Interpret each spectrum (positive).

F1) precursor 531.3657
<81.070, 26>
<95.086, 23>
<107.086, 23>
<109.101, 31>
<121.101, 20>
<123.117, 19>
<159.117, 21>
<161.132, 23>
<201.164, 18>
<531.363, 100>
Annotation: Tentative composition C27H56KO7+. This ion alone may not settle the call. Retention 11.3 min.
Assigned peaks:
- 81.070: C6H9+
- 95.086: C7H11+
- 107.086: C8H11+
- 109.101: C8H13+
- 123.117: C9H15+
- 159.117: C12H15+
- 161.132: C12H17+
- 201.164: C15H21+
- 531.363: C27H56KO7+ (precursor)

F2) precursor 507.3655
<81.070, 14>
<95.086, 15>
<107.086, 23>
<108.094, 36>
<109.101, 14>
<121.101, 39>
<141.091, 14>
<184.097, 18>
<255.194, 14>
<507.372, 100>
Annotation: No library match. No confident formula. Small ions: 141.091 C8H13O2+, 109.101 C8H13+, 107.086 C8H11+, 95.086 C7H11+, 81.070 C6H9+. Retention 11.3 min.

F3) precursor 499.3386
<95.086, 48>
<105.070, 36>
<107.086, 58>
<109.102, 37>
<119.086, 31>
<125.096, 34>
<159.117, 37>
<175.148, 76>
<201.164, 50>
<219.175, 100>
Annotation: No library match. No confident formula. Small ions: 159.117 C12H15+, 125.096 C8H13O+, 119.086 C9H11+, 109.102 C8H13+, 107.086 C8H11+, 105.070 C8H9+, 95.086 C7H11+. Retention 11.5 min.

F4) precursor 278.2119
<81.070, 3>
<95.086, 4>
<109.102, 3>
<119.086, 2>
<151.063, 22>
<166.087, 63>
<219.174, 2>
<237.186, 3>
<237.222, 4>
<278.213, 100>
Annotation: Likely 2-Ethylhexyl 4-(dimethylamino)benzoate, CCCCC(CC)COC(=O)c1ccc(N(C)C)cc1 (C17H27NO2, [M+H]+). Likely class: Benzene and substituted derivatives. Retention 11.2 min.
Structure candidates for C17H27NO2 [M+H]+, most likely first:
- 2-Ethylhexyl 4-(dimethylamino)benzoate, CCCCC(CC)COC(=O)c1ccc(N(C)C)cc1: 0.71
- octyl 4-(dimethylamino)benzoate, CCCCCCCCOC(=O)c1ccc(N(C)C)cc1: 0.09
- not listed: 0.20
Assigned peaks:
- 81.070: C6H9+ loss of C11H19NO2
- 95.086: C7H11+ loss of C10H17NO2
- 109.102: C8H13+ loss of C9H15NO2
- 151.063: C8H9NO2+•
- 166.087: C9H12NO2+ loss of C8H16
- 237.186: C15H25O2+ loss of C2H3N
- 278.213: C17H28NO2+ (precursor)

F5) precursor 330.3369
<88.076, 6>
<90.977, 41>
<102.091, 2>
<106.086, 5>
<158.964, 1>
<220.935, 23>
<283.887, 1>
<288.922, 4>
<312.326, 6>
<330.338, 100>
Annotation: The ion is C20H44NO2+. A better scan would help confirm this. Retention 13.1 min.

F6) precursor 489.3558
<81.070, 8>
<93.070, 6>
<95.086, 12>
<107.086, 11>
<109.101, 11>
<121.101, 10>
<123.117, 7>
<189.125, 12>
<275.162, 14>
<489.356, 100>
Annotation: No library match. No confident formula. Small ions: 123.117 C9H15+, 109.101 C8H13+, 107.086 C8H11+, 95.086 C7H11+, 93.070 C7H9+, 81.070 C6H9+. Retention 11.4 min.

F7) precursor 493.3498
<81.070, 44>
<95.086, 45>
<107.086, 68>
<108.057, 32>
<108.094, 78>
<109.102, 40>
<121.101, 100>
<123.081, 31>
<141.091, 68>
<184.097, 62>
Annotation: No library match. No confident formula. Small ions: 141.091 C8H13O2+, 109.102 C8H13+, 107.086 C8H11+, 95.086 C7H11+, 81.070 C6H9+. Retention 11.1 min.

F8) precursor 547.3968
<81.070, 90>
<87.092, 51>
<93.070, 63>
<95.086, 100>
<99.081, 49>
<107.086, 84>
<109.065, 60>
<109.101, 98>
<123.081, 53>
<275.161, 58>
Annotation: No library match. Ranked ion formulas (unconfirmed): C29H51N6O4+ (100% of fragment height). Small ions: 109.101 C8H13+, 109.065 C7H9O+, 107.086 C8H11+, 99.081 C6H11O+, 95.086 C7H11+, 93.070 C7H9+, 87.092 C4H11N2+, 81.070 C6H9+. Retention 11.5 min.

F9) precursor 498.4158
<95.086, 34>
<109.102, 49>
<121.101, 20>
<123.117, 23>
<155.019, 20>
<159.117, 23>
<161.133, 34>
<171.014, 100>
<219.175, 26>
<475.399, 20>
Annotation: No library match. No confident formula. Small ions: 161.133 C12H17+, 159.117 C12H15+, 123.117 C9H15+, 109.102 C8H13+, 95.086 C7H11+. Retention 11.7 min.

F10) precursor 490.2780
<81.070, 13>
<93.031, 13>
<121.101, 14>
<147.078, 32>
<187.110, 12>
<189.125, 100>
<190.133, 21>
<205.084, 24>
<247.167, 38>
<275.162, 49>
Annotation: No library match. Ranked ion formulas (unconfirmed): C25H41NNaO7+ (96% of fragment height). Small ions: 81.070 C6H9+. Retention 11.2 min.

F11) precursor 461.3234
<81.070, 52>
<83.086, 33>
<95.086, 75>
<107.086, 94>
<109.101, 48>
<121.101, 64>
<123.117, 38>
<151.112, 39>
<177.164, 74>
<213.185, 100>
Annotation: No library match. Ranked ion formulas (unconfirmed): C23H45N2O7+ (100% of fragment height). Small ions: 151.112 C10H15O+, 123.117 C9H15+, 109.101 C8H13+, 107.086 C8H11+, 95.086 C7H11+, 83.086 C6H11+, 81.070 C6H9+. Retention 11.4 min.

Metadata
Source given for the study: environmental samples
Mass spectrometer: Q Exactive
Material: aerosol filter extract
Dataset: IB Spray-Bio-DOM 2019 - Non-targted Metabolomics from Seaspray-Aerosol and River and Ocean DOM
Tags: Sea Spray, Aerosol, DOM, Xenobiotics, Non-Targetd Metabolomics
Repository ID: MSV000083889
